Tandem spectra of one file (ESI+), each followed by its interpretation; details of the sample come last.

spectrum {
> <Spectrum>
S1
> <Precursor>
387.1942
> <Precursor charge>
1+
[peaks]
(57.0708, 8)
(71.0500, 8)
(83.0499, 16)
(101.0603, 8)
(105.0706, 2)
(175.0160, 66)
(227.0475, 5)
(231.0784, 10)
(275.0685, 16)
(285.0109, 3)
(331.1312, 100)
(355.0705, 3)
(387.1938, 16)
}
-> Tentative composition C21H27N2O5+. RT 842 s.

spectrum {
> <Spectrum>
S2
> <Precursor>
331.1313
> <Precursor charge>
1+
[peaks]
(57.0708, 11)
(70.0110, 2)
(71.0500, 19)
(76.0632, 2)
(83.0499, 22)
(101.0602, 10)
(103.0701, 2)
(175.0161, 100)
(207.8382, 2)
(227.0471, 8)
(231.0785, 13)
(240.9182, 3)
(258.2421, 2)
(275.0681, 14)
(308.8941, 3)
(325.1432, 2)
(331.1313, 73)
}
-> Losses from the precursor: C4H8 to 275.0681. Formula candidates: C15H24O6P+, score 0.55; C20H20NaO3+, score 0.22. The first would be C15H23O6P as [M+H]+. Under C15H24O6P+: fragment formulas: 275.0681 C11H16O6P+, 231.0785 C10H16O4P+, 227.0471 C10H12O4P+, 175.0161 C6H8O4P+, 101.0602 C5H9O2+, 83.0499 C5H7O+, 71.0500 C4H7O+, 57.0708 C4H9+. RT 844 s.

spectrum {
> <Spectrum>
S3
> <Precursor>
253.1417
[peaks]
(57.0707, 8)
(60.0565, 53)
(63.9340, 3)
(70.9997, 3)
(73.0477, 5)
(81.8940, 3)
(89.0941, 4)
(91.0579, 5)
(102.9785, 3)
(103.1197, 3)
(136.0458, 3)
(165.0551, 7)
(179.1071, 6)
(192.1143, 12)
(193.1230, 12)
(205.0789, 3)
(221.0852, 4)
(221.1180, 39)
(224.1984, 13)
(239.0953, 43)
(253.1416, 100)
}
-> Tentative composition C12H22NaO4+. Another ion of the same compound would help confirm this. RT 844 s.

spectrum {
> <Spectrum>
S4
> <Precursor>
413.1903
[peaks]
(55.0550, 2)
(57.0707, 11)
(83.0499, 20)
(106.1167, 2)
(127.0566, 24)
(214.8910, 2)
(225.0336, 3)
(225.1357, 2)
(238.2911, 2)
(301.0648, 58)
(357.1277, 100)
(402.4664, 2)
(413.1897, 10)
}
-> Losses from the precursor: C4H8 to 357.1277. Fragments with one fitting formula: 83.0499 C5H7O+. RT 845 s.

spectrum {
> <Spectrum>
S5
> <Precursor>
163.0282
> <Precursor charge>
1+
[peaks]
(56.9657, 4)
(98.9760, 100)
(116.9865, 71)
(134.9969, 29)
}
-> Likely inorganic or metal-containing ion. Estimated probability 0.80. RT 846 s.

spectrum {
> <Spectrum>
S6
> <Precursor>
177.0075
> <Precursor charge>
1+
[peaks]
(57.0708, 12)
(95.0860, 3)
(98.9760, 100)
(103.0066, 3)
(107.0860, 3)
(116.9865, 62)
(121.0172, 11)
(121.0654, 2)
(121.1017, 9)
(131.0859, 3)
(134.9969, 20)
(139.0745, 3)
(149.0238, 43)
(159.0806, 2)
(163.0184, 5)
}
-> Likely calcium adduct ion: CaC4H9O5+. Estimated probability 0.90. RT 846 s.

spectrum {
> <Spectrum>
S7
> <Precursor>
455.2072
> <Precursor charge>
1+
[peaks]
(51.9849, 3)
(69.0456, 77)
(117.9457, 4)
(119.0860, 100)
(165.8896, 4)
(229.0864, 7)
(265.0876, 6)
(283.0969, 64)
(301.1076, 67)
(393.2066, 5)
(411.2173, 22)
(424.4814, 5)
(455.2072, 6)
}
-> Losses from the precursor: CO2 to 411.2173. Fragments with one fitting formula: 119.0860 C9H11+. RT 846 s.

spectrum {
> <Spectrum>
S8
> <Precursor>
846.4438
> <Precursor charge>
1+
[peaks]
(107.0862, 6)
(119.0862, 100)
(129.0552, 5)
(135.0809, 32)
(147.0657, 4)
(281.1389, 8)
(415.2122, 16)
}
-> Fragments with one fitting formula: 135.0809 C9H11O+, 119.0862 C9H11+, 107.0862 C8H11+. RT 848 s.

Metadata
Sample origin: Pseudomonas fluorescens
Mass spectrometer: Q Exactive
Preparation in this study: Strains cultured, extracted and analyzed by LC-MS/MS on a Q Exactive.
Strain: PgKB31
Data set: Tiny Earth JGI strains Batch 1
Tags: Tiny Earth, JGI, Antibiotic Discovery
